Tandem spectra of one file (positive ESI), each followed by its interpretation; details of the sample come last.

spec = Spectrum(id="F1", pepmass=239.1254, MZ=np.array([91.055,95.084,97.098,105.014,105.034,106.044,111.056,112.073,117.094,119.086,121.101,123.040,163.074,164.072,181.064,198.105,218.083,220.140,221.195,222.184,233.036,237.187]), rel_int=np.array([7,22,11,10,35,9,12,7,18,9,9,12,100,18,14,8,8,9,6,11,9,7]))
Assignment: Ion C13H19O4+, likely [M+H]+ of C13H18O4; structure open. Likely class: Benzene and substituted derivatives. This scan alone may not settle the call. tR 312 s.

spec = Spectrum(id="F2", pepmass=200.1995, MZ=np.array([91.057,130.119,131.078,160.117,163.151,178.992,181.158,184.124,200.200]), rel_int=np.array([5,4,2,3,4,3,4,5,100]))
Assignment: Ion formula probably C12H26NO+. This scan alone may not settle the call. tR 311 s.

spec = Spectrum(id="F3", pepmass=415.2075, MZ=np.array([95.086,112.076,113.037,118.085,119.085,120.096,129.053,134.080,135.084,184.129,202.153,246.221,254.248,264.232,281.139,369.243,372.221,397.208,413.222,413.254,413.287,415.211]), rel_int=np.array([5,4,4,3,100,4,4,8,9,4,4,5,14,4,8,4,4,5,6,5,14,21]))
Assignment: Ion formula probably C24H31O6+. This scan alone may not settle the call. tR 311 s.

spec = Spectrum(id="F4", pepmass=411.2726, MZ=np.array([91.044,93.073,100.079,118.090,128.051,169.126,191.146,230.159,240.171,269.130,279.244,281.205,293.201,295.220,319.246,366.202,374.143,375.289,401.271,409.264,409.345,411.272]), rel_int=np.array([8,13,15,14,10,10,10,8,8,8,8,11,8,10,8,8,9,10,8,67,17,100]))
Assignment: Ion formula probably C23H39O6+. This ion alone may not settle the call. tR 311 s.

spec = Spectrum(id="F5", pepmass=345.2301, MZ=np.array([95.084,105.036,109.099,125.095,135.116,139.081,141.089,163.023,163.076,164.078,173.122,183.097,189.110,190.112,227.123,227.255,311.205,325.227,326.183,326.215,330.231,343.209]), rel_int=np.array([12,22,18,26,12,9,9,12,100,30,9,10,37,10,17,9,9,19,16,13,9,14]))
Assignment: Mass differences fit HF to 325.227. tR 321 s.

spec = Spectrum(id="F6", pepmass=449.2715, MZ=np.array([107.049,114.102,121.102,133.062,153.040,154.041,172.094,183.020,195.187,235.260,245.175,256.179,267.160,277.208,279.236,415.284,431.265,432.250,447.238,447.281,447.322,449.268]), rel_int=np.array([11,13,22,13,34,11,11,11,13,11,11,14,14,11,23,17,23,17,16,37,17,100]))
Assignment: Mass differences fit NH3 to 432.250, H2O to 431.265, H2S to 415.284. tR 300 s.

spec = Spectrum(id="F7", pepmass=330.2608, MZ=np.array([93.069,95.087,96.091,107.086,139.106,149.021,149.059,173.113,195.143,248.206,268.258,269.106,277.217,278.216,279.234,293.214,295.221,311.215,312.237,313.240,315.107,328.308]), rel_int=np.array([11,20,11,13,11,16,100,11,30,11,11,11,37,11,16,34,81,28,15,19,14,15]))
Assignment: Ion formula probably C18H36NO4+. This scan alone may not settle the call. tR 317 s.

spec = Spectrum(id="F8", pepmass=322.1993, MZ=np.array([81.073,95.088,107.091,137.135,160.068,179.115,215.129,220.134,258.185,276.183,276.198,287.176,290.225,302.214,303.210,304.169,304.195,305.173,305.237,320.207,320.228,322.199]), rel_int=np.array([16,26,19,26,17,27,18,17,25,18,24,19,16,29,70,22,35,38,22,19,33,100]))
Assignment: Mass differences fit NH3 to 305.173, CH2O2 + H2O to 258.185. Ion formula probably C18H28NO4+. This scan alone may not settle the call. Much of the strong signal is not assigned to this ion. tR 305 s.

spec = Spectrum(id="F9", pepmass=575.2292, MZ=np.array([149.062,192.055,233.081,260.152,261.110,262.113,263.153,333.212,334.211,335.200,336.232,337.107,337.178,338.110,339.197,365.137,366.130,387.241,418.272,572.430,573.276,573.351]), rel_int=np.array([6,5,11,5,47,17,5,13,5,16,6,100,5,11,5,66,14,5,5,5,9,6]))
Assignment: Ion C31H36NaO9+, likely [M+Na]+ of C31H36O9; structure open. This scan alone may not settle the call. tR 303 s.

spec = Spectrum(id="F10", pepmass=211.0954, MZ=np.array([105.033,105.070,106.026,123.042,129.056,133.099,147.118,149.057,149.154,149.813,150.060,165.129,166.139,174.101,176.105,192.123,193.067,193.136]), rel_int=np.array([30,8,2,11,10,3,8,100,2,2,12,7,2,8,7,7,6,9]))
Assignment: Ion formula C11H15O4+; adduct and structure open. This scan alone may not settle the call. Much of the strong signal is not assigned to this ion. tR 307 s.

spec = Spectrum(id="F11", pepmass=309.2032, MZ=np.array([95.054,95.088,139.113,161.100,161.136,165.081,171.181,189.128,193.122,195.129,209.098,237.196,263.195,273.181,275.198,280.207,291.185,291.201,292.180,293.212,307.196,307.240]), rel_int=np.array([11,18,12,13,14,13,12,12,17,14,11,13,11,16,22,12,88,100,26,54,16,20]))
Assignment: Mass differences fit 2 H2O to 273.181. Ion formula probably C18H29O4+. This scan alone may not settle the call. Much of the strong signal is not assigned to this ion. tR 317 s.

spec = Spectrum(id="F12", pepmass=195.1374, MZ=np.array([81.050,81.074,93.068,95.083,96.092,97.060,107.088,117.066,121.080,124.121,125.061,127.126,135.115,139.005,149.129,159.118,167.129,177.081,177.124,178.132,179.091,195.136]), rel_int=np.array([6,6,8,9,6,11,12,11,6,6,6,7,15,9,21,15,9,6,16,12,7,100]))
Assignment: Mass differences fit 2 H2O to 159.118. Ion formula C12H19O2+; adduct and structure open. tR 319 s.

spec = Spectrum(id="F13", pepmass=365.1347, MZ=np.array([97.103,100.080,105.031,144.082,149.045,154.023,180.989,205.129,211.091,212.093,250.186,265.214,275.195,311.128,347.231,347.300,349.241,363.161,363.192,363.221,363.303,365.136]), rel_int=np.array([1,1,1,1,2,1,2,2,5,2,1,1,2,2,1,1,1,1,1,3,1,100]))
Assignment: Ion formula C20H22NaO5+; adduct and structure open. This ion alone may not settle the call. tR 308 s.

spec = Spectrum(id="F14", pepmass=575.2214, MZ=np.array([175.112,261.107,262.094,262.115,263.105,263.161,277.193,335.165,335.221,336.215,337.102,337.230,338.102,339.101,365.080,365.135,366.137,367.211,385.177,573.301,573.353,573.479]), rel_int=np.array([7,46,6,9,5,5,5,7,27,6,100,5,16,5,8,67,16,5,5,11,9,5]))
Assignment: Ion C31H36NaO9+, likely [M+Na]+ of C31H36O9; structure open. tR 300 s.

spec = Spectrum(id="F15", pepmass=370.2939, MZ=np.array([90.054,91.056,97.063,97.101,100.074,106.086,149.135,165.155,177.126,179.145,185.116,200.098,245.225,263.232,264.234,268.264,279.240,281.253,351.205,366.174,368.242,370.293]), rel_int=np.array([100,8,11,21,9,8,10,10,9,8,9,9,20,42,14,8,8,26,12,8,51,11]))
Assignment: Ion formula probably C21H40NO4+. tR 311 s.

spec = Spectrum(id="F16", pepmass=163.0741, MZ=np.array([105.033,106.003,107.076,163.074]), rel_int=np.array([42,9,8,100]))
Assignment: Ion C10H11O2+, likely [M+H]+ of C10H10O2; structure open. tR 322 s.
Chance of each structure for C10H10O2 [M+H]+: Allyl benzoate, C=CCOC(=O)c1ccccc1 35%; Benzoylacetone, CC(=O)CC(=O)c1ccccc1 6%; cyclopropyl benzoate, O=C(OC1CC1)c1ccccc1 5%; something else 54%

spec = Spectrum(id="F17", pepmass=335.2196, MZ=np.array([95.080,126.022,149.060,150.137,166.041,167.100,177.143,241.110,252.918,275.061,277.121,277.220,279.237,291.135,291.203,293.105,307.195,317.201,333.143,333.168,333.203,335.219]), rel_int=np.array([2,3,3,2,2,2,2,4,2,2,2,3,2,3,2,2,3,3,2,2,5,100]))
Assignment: Ion formula probably C18H32NaO4+. This ion alone may not settle the call. tR 312 s.

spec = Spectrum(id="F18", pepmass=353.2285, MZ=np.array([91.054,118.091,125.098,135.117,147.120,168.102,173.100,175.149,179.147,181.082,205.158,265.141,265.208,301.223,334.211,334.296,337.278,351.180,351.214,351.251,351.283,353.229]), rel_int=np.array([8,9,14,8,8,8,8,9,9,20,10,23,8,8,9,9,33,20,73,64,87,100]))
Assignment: Low-mass fragments fit 125.098 C8H13O+. tR 303 s.

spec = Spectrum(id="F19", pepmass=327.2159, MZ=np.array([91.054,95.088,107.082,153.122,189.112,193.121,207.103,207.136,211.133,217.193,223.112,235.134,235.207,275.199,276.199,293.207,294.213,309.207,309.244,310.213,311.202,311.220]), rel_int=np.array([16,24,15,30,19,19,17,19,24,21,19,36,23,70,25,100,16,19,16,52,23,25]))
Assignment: Mass differences fit H2O to 309.207. Ion formula C18H31O5+; adduct and structure open. This scan alone may not settle the call. Much of the strong signal is not assigned to this ion. tR 307 s.

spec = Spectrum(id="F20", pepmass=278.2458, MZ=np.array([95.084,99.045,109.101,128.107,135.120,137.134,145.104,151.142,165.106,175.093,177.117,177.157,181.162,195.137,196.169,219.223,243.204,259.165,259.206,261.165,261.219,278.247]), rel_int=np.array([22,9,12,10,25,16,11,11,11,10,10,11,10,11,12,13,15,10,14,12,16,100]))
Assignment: Mass differences fit NH3 to 261.219. Ion formula C18H32NO+; adduct and structure open. This scan alone may not settle the call. tR 324 s.

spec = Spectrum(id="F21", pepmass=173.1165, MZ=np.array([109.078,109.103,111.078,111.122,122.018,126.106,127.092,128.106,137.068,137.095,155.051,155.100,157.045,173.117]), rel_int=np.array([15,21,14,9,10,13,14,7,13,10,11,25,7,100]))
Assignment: Mass differences fit 2 H2O to 137.095. Ion formula C9H17O3+; adduct and structure open. This scan alone may not settle the call. tR 314 s.

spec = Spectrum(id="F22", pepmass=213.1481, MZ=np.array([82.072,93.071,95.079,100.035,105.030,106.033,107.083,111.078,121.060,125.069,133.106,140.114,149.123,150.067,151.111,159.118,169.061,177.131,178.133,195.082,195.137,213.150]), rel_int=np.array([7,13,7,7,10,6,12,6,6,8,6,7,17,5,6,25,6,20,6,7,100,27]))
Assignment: Mass differences fit H2O to 195.137, 3 H2O to 159.118. Ion C12H21O3+, likely [M+H]+ of C12H20O3; structure open. tR 322 s.

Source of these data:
Sample origin: Homo sapiens
Instrument: maXis
This injection: treatment: decomposition of donor body outdoors; extract: 80% methanol; clinical group: deceased; method: reverse phase C18, positive ESI, maXis II; material: skin swab
Study: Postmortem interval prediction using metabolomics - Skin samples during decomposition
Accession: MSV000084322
